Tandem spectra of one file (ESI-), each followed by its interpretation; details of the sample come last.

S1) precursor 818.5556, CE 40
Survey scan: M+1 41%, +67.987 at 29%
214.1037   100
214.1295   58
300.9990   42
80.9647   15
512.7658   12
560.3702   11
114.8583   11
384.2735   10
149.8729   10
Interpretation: Best ion formula, uncertain: C43H81NO11P-. Much of the strong signal is not assigned to this ion. Elutes at 584 s.

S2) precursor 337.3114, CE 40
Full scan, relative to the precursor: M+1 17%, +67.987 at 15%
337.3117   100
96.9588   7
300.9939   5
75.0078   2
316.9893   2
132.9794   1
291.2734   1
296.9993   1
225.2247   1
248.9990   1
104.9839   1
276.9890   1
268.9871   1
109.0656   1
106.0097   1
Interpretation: No formula scored well. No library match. Elutes at 588 s.

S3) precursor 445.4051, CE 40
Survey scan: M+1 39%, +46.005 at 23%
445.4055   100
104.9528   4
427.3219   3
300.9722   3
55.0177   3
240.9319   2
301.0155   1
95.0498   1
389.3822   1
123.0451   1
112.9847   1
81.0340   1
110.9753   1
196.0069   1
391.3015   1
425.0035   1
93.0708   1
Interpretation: No formula scored well. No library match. Elutes at 589 s.

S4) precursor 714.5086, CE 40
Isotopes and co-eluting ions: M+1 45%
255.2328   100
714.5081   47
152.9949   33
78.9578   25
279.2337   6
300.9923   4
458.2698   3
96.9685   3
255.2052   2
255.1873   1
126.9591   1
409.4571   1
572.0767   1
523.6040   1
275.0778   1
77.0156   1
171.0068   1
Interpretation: The ion is C39H73NO8P-. A better scan would help confirm this. Elutes at 592 s.

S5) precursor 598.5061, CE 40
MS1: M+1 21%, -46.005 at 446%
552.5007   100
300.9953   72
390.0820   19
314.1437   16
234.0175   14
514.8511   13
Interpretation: Best ion formula, uncertain: C35H68NO6-. Much of the strong signal is not assigned to this ion. Elutes at 594 s.

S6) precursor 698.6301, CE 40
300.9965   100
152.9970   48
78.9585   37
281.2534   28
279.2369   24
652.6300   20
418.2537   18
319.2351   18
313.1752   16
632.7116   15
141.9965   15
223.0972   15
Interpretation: Best ion formula, uncertain: C42H84NO6-. Much of the strong signal is not assigned to this ion. The spectrum may be mixed. Elutes at 596 s.

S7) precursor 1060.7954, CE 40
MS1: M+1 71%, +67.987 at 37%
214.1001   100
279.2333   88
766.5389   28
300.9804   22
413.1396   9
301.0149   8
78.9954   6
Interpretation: Best ion formula, uncertain: C62H111NO10P-. Elutes at 600 s.

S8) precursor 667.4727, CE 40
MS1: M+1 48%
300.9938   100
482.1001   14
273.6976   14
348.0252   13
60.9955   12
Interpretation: Best ion formula, uncertain: C38H68O7P-. This ion alone may not settle the call. Much of the strong signal is not assigned to this ion. Elutes at 605 s.

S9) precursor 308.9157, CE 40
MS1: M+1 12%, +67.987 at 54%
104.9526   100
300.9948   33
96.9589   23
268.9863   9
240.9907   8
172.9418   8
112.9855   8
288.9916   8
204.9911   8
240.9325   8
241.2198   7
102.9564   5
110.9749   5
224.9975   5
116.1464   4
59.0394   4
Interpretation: Reads as inorganic or metal-containing ion. Elutes at 606 s.

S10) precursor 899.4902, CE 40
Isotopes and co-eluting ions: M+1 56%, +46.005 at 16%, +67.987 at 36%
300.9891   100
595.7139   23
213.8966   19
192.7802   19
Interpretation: Likely the lipid PI 34:3 (C43H77O13P, [M-H+HCOONa]-). This ion alone may not settle the call. Elutes at 617 s.

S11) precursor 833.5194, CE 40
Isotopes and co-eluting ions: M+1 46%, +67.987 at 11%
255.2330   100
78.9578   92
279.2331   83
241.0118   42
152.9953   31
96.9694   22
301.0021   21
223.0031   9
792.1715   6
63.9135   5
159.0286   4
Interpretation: The ion is C43H78O13P-. Elutes at 618 s.

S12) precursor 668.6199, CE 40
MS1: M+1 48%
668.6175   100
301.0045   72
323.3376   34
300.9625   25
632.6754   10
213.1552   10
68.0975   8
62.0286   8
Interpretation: Best ion formula, uncertain: C41H82NO5-. A better scan would help confirm this. Elutes at 625 s.

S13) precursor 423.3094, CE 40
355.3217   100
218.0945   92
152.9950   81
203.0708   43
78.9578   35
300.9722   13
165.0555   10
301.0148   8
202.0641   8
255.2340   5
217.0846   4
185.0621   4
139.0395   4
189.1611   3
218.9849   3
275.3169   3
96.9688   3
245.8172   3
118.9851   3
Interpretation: Best ion formula, uncertain: C23H44NaO5-. This ion alone may not settle the call. The spectrum may be mixed. Elutes at 627 s.

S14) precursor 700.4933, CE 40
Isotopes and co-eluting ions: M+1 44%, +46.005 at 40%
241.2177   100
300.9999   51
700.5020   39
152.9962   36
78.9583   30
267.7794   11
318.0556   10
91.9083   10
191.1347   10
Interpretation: Best ion formula, uncertain: C38H71NO8P-. A better scan would help confirm this. Elutes at 628 s.

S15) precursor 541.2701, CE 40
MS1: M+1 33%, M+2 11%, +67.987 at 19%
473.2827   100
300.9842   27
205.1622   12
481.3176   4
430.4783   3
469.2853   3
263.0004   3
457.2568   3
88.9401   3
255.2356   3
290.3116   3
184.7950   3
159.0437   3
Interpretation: Candidate ion formulas, none certain: C23H46N2O8PS-, score 0.09. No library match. Elutes at 628 s.

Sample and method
Species: Triticum aestivum
Mass spectrometer: Thermo Q Exactive HF-X Orbitrap
Study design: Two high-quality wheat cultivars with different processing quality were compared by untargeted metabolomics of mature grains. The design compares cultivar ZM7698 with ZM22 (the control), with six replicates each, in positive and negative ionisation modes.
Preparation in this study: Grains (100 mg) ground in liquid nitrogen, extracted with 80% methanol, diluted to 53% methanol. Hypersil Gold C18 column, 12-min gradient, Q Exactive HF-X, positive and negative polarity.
Sample metadata: strain: Zhoumai 22; extract: 80% methanol; method: negative polarity, C18; material: grain
Dataset: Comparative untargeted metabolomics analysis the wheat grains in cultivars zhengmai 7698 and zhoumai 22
